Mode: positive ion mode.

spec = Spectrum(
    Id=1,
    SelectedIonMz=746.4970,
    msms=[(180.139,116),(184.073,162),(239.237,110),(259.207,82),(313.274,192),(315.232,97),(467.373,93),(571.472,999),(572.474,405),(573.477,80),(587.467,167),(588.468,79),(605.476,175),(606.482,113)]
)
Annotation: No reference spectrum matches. No confident formula. Precursor loses C2H8NO4P to 605.476. It comes off at 9.2 min.

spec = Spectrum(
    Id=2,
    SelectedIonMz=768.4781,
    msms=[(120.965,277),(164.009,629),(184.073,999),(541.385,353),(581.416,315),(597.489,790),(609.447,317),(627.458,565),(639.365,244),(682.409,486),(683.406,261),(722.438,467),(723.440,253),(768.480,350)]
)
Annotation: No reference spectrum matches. No confident formula. Precursor loses C2H6O to 722.438, C2H8NO4P to 627.458. It comes off at 9.2 min.

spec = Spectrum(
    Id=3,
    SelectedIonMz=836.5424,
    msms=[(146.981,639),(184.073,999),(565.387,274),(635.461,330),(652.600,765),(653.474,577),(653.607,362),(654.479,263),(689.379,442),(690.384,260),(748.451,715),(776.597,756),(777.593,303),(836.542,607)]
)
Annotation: Ion formula probably C44H80NNaO10P+. It comes off at 9.3 min.
Peak formulas, by exact mass: 836.542: precursor; 748.451: C39H68NNaO9P+ (loss of C5H12O); 652.600: C42H79NNaO2+; 146.981: C2H5NaO4P+

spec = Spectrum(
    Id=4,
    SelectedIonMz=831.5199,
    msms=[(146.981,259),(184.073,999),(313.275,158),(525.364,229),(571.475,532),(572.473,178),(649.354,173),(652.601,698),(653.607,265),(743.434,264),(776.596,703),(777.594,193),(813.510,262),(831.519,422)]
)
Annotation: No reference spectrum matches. No confident formula. Precursor loses H2O to 813.510. It comes off at 9.4 min.

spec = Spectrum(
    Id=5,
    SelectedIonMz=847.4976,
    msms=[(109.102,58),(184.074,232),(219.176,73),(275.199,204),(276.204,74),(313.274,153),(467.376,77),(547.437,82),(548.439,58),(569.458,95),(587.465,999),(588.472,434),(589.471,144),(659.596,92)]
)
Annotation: Likely the lipid PI 34:4;O (C43H75O14P, [M+H]+). It comes off at 9.6 min.
Peak formulas, by exact mass: 587.465: C37H63O5+; 569.458: C37H61O4+; 547.437: C34H59O5+; 313.274: C19H37O3+

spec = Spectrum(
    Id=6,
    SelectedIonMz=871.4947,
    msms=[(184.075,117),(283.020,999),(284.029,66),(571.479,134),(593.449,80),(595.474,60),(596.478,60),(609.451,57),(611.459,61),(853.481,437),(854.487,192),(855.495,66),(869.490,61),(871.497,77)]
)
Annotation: Likely the lipid PI 34:3;O (C43H77O14P, [M+Na]+). It comes off at 9.6 min.
Peak formulas, by exact mass: 871.497: precursor; 853.481: C43H75NaO13P+ (loss of H2O); 595.474: C39H63O4+; 283.020: C6H13NaO9P+

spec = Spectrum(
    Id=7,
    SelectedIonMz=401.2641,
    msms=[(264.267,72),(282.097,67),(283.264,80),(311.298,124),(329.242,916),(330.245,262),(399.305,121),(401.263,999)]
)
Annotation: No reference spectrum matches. Tentative formulas, best first: C20H37N2O6+, score 0.09. It comes off at 9.7 min.

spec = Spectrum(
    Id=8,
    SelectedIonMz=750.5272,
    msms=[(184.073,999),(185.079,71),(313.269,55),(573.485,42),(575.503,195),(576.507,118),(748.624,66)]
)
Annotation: Likely the lipid PS 33:0 (C39H76NO10P, [M+H]+). It comes off at 9.9 min.
Peak formulas, by exact mass: 575.503: C37H67O4+; 573.485: C37H65O4+; 184.073: C5H15NO4P+

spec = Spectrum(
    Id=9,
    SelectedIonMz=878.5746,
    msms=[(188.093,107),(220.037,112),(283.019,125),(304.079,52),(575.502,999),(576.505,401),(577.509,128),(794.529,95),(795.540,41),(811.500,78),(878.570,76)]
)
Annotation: [M+H]+ of C45H84NO13P; a weak lead is CCCCCC=CCC=CCCCCCCCC(=O)OC(COC(=O)CCCCCCCCCCCCCCC)COP(=O)(O)OCCNCC1(O)OCC(O)C(O)C1O or something close to it. Likely class: Glycerophospholipids. It comes off at 10.7 min.
Chance of each structure for C45H84NO13P [M+H]+: CCCCCC=CCC=CCCCCCCCC(=O)OC(COC(=O)CCCCCCCCCCCCCCC)COP(=O)(O)OCCNCC1(O)OCC(O)C(O)C1O, p=59%; none of these, p=41%
Peak formulas, by exact mass: 878.570: precursor; 575.502: C37H67O4+; 304.079: C8H19NO9P+; 220.037: C7H11NO5P+

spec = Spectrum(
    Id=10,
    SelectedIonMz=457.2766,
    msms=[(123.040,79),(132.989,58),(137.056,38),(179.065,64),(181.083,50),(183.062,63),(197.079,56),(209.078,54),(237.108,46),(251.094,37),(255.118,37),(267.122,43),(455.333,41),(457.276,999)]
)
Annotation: Ion formula probably C22H42NaO8+. This scan alone may not settle the call. It comes off at 12.8 min.

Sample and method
Source given for the study: food metagenome
Acquired on: maXis
Preparation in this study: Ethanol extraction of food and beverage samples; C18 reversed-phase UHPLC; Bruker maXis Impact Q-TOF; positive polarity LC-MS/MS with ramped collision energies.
Extract: ethanol
Method: C18 RP-UHPLC, Bruker maXis Impact Q-TOF, positive mode LC-MS/MS
Material: food and beverage
Dataset: Global Foodomics dataset 3500
